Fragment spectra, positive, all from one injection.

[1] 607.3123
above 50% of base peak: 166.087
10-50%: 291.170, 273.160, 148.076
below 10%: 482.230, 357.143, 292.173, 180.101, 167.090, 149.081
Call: C33H43N4O7+; most likely C33H42N4O7 as [M+H]+. No structure assigned. Class: Tetrapyrroles and derivatives. RT 4.8 min.

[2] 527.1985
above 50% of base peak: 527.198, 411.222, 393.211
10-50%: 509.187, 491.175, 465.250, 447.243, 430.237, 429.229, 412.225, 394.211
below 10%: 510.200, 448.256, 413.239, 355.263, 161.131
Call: Precursor loses SO3 to 447.243. Ranked ion formulas (unconfirmed): C25H37O8P2+ (score 0.23, explains 78%). RT 4.8 min.

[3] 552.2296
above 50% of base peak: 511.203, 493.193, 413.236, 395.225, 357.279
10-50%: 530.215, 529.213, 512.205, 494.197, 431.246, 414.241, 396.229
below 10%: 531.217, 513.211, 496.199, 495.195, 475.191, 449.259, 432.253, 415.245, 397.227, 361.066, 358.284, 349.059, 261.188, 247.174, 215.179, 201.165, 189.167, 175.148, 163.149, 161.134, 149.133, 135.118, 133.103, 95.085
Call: Low-mass fragments fit 163.149 C12H19+, 149.133 C11H17+. RT 5.3 min.

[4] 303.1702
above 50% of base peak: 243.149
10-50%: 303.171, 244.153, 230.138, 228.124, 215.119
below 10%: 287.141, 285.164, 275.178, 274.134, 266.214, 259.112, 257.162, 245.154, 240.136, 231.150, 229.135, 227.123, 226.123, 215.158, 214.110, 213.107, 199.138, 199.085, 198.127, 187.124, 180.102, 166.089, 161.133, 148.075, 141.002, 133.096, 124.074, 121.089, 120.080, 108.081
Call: Precursor loses C2H4O2 to 243.149. [M+H]+ of C17H22N2O3; a weak lead is CCC1=C(C)C(=O)NC1=Cc1[nH]c(C)c(CCC(=O)O)c1C or something close to it. Class: Tetrapyrroles and derivatives. A better scan would help confirm this. RT 4.9 min.
Possible structures for C17H22N2O3 [M+H]+ (probability): CCC1=C(C)C(=O)NC1=Cc1[nH]c(C)c(CCC(=O)O)c1C 0.26; CCC1=C(CC)C(=Cc2[nH]cc(CCC(=O)O)c2C)NC1=O 0.04; CCC1=C(C)C(=O)NC1=Cc1cc(C)c(CCCC(=O)O)[nH]1 0.04; other 0.66

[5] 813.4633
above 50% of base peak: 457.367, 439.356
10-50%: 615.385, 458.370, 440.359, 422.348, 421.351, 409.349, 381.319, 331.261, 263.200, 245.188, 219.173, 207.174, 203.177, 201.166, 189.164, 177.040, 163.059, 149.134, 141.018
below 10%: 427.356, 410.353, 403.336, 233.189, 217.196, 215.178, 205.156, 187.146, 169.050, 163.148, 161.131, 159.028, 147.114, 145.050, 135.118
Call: Best ion formula, uncertain: C42H69O15+. A better scan would help confirm this. RT 5.1 min.

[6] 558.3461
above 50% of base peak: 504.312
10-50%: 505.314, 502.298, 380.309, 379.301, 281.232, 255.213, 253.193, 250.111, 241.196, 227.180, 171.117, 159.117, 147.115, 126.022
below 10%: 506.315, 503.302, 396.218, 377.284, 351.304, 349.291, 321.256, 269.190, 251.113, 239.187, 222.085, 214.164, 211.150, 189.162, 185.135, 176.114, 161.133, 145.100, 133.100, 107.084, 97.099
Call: [M+H]+ of C29H51NO7S; a weak lead is CC(CCCC(C)C1CCC2C3C(O)CC4CC(O)CCC4(C)C3CC(O)C12C)C(=O)NCCS(=O)(=O)O or something close to it. Class: Steroids and steroid derivatives. RT 5.2 min.
Possible structures for C29H51NO7S [M+H]+ (probability): CC(CCCC(C)C1CCC2C3C(O)CC4CC(O)CCC4(C)C3CC(O)C12C)C(=O)NCCS(=O)(=O)O 0.40; CC(CCCC(C)C1CCC2C3C(O)CC4CC(O)CC(O)C4(C)C3CCC12C)C(=O)NCCS(=O)(=O)O 0.06; other 0.54

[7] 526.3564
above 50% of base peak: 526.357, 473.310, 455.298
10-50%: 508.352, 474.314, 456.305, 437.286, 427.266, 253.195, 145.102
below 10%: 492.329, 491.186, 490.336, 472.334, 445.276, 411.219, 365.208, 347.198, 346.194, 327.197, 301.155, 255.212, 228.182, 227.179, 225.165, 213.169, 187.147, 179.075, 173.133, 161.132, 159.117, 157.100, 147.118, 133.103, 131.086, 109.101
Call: Best ion formula, uncertain: C29H52NO5S+. RT 4.9 min.

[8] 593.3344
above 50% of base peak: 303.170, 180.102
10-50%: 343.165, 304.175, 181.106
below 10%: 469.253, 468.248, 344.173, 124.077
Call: Tentatively Urobilinogen, CCC1=C(C)C(Cc2[nH]c(Cc3[nH]c(CC4NC(=O)C(C)=C4CC)c(C)c3CCC(=O)O)c(CCC(=O)O)c2C)NC1=O (C33H44N4O6, [M+H]+). Class: Tetrapyrroles and derivatives. RT 5.4 min.
Possible structures for C33H44N4O6 [M+H]+ (probability): Urobilinogen, CCC1=C(C)C(Cc2[nH]c(Cc3[nH]c(CC4NC(=O)C(C)=C4CC)c(C)c3CCC(=O)O)c(CCC(=O)O)c2C)NC1=O 0.65; CCC1=C(C)C(Cc2[nH]c(Cc3[nH]c(CC4NC(=O)C(CC)=C4C)c(C)c3CCC(=O)O)c(CCC(=O)O)c2C)NC1=O 0.06; other 0.29

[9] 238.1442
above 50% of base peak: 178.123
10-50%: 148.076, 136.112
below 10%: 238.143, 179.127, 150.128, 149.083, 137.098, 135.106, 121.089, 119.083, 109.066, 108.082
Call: Precursor loses C2H4O2 to 178.123. C13H20NO3+; most likely C13H19NO3 as [M+H]+. No structure assigned. RT 5.0 min.

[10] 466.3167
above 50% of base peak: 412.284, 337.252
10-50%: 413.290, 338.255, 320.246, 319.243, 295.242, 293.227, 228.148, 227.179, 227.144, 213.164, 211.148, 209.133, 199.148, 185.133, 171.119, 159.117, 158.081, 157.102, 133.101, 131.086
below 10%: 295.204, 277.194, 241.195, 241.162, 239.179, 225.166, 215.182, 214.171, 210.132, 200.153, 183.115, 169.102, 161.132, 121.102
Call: [M+H]+ of C26H43NO6, probably glycocholic acid, CC(CCC(=O)NCC(=O)O)C1CCC2C3C(O)CC4CC(O)CCC4(C)C3CC(O)C12C. Class: Steroids and steroid derivatives. RT 4.9 min.
Possible structures for C26H43NO6 [M+H]+ (probability): glycocholic acid, CC(CCC(=O)NCC(=O)O)C1CCC2C3C(O)CC4CC(O)CCC4(C)C3CC(O)C12C 0.88; other 0.12

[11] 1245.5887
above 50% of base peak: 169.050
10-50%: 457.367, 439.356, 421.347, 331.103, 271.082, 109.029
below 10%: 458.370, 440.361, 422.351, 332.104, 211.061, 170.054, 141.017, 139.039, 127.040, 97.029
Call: [M+H]+ of C60H92O27; a weak lead is Soyasaponin Ah, CC(=O)OCC1OC(OC2C(O)COC(OC3C(O)C(C)(C)CC4C5=CCC6C7(C)CCC(OC8OC(C(=O)O)C(O)C(O)C8OC8OCC(O)C(O)C8O)C(C)(CO)C7CCC6(C)C5(C)CCC43C)C2O)C(OC(C)=O)C(OC(C)=O)C1OC(C)=O or something close to it. Class: Prenol lipids. RT 5.2 min.
Possible structures for C60H92O27 [M+H]+ (probability): Soyasaponin Ah, CC(=O)OCC1OC(OC2C(O)COC(OC3C(O)C(C)(C)CC4C5=CCC6C7(C)CCC(OC8OC(C(=O)O)C(O)C(O)C8OC8OCC(O)C(O)C8O)C(C)(CO)C7CCC6(C)C5(C)CCC43C)C2O)C(OC(C)=O)C(OC(C)=O)C1OC(C)=O 0.69; other 0.31

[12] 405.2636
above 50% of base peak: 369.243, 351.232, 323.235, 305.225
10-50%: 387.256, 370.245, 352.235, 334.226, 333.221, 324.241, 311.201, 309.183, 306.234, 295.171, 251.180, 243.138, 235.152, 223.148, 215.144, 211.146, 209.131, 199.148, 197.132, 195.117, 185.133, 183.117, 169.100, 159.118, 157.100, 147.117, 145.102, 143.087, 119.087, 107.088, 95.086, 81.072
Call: Precursor loses 2 H2O to 369.243, 3 H2O to 351.232. Likely 3a-7,12-diketo-cholanic-acid, CC(CCC(=O)O)C1CCC2C3C(=O)CC4CC(O)CCC4(C)C3CC(=O)C12C or a close isomer (C24H36O5, [M+H]+). RT 4.7 min.

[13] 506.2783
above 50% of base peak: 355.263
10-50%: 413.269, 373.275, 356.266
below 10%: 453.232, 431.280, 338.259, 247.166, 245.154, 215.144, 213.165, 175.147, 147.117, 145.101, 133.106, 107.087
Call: Best ion formula, uncertain: C24H44NO8S+. Another ion of the same compound would help confirm this. RT 4.8 min.

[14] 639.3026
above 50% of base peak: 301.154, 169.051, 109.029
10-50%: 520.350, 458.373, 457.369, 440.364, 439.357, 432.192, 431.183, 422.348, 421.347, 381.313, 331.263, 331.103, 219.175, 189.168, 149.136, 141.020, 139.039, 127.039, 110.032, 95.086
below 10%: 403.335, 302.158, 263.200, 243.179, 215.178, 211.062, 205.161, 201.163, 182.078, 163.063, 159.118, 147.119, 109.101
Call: Low-mass fragments fit 139.039 C7H7O3+, 127.039 C6H7O3+, 109.101 C8H13+, 109.029 C6H5O2+, 95.086 C7H11+. RT 5.1 min.

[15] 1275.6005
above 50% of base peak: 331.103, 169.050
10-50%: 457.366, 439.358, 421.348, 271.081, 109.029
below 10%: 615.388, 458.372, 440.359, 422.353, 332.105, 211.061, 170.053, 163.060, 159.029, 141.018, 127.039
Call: Likely Soyasaponin Af, CC(=O)OCC1OC(OC2C(O)COC(OC3C(O)C(C)(C)CC4C5=CCC6C7(C)CCC(OC8OC(C(=O)O)C(O)C(O)C8OC8OC(CO)C(O)C(O)C8O)C(C)(CO)C7CCC6(C)C5(C)CCC43C)C2O)C(OC(C)=O)C(OC(C)=O)C1OC(C)=O or a close isomer (C61H94O28, [M+H]+). Class: Organooxygen compounds. RT 5.1 min.
Possible structures for C61H94O28 [M+H]+ (probability): Soyasaponin Af, CC(=O)OCC1OC(OC2C(O)COC(OC3C(O)C(C)(C)CC4C5=CCC6C7(C)CCC(OC8OC(C(=O)O)C(O)C(O)C8OC8OC(CO)C(O)C(O)C8O)C(C)(CO)C7CCC6(C)C5(C)CCC43C)C2O)C(OC(C)=O)C(OC(C)=O)C1OC(C)=O 0.78; other 0.22

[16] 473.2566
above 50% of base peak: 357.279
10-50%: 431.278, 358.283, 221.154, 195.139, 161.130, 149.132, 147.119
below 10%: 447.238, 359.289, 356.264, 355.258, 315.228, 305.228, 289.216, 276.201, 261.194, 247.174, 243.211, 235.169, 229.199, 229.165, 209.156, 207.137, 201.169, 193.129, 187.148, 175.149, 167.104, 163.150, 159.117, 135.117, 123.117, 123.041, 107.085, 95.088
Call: The ion is C24H41O7S+. A better scan would help confirm this. RT 5.3 min.

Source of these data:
Sample origin: Acinonyx jubatus
MS platform: maXis
Preparation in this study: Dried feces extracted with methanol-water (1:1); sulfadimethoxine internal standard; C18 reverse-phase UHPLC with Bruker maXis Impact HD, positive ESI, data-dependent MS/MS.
Health: healthy
Time: DAY 80
Material: feces
Method: C18 positive ESI maXis
Study: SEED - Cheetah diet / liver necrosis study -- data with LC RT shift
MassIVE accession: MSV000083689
